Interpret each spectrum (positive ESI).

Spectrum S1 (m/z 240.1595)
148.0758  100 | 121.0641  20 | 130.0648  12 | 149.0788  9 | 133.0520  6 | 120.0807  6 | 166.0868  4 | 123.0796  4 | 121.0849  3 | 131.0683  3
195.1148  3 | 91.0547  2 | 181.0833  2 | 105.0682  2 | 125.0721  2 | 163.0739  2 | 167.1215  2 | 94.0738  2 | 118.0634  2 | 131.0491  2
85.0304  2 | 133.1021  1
[M+H]+ of C13H21NO3; best candidate, uncertain: Salbutamol, CC(C)(C)NCC(O)c1ccc(O)c(CO)c1. Some main peaks are unassigned, so the spectrum may be mixed. RT 0.7 min.

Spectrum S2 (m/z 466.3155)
412.2841  100 <C26H38NO3+> | 337.2525  87 <C24H33O+> | 319.2420  46 <C24H31+> | 227.1432  32 <C16H19O+> | 413.2875  31 | 209.1323  29 <C16H17+> | 213.1637  25 <C16H21+> | 338.2559  24 | 158.0812  22 <C7H12NO3+> | 199.1481  21 <C15H19+>
227.1796  14 <C17H23+> | 320.2454  14 | 211.1481  14 <C16H19+> | 159.1167  11 <C12H15+> | 225.1639  10 <C17H21+> | 295.2418  9 | 241.1952  9 <C18H25+> | 157.1010  9 <C12H13+> | 185.1327  9 <C14H17+> | 171.1169  8 <C13H15+>
145.1014  8 <C11H13+> | 430.2946  8 <C26H40NO4+>
Likely glycocholic acid, CC(CCC(=O)NCC(=O)O)C1CCC2C3C(O)CC4CC(O)CCC4(C)C3CC(O)C12C (C26H43NO6, [M+H]+). Likely class: Steroids and steroid derivatives. RT 5.3 min.
Candidates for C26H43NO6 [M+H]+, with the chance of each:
glycocholic acid, CC(CCC(=O)NCC(=O)O)C1CCC2C3C(O)CC4CC(O)CCC4(C)C3CC(O)C12C (88%)
not listed (12%)

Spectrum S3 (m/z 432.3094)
339.2695  100 <C24H35O+> | 381.3145  98 | 201.1629  87 <C15H21+> | 414.3010  86 <C26H40NO3+> | 321.2555  82 <C24H33+> | 399.3242  73 | 161.1333  72 <C12H17+> | 159.1161  66 <C12H15+> | 213.1631  61 <C16H21+> | 109.1009  61 <C8H13+>
175.1474  54 <C13H19+> | 147.1154  50 <C11H15+> | 215.1789  50 <C16H23+> | 173.1325  50 <C13H17+> | 107.0848  49 <C8H11+> | 133.1015  48 <C10H13+> | 199.1461  47 <C15H19+> | 158.0790  47 | 135.1157  46 <C10H15+> | 357.2772  45 <C24H37O2+>
163.1469  45 <C12H19+> | 145.1007  43 <C11H13+>
C26H42NO4+; most likely C26H43NO5 as [M+H-H2O]+. No structure assigned. Likely class: Steroids and steroid derivatives. RT 5.8 min.
Candidates, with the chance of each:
CC(CCC(=O)NCC(=O)O)C1CCC2C3CCC4CC(=O)CCC4(C)C3CCC12C as [M+H]+ (in silico) (6%)
Glycohyodeoxycholic acid, CC(CCC(=O)NCC(=O)O)C1CCC2C3CC(O)C4CC(O)CCC4(C)C3CCC12C as [M+H-H2O]+ (4%)
not listed (90%)

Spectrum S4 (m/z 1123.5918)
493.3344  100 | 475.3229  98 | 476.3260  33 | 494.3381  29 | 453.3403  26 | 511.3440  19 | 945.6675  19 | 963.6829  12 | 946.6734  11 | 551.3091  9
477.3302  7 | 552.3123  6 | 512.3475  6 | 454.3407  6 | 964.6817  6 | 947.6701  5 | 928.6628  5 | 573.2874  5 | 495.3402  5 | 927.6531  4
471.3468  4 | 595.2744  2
C60H92NaO14S2+; most likely C30H46O7S as [2M+Na]+. No structure assigned. Likely class: Prenol lipids. Another ion of the same compound would help confirm this. RT 6.2 min.

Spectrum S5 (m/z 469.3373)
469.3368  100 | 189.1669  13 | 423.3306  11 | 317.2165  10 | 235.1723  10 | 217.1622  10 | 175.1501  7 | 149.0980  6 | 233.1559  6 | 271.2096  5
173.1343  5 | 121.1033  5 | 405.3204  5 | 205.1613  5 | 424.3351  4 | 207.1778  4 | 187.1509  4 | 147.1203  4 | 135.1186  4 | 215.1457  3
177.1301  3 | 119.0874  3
Composition C30H45O4+; not identified further. RT 7.6 min.

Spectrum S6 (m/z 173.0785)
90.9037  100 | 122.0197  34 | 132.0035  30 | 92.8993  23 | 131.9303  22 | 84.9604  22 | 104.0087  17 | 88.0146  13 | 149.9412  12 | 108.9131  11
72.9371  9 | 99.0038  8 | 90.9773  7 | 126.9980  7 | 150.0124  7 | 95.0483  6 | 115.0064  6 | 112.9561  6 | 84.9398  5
Likely inorganic or metal-containing ion. RT 13.4 min.

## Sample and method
Organism: Homo sapiens
MS platform: maXis
Study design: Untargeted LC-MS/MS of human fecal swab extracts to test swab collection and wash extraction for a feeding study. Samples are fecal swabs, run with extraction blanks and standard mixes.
Extract: 90% ethanol, resuspended in 50% methanol
Method: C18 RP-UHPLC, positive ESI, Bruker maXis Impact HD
Material: feces (swab extract)
Title: feeding study
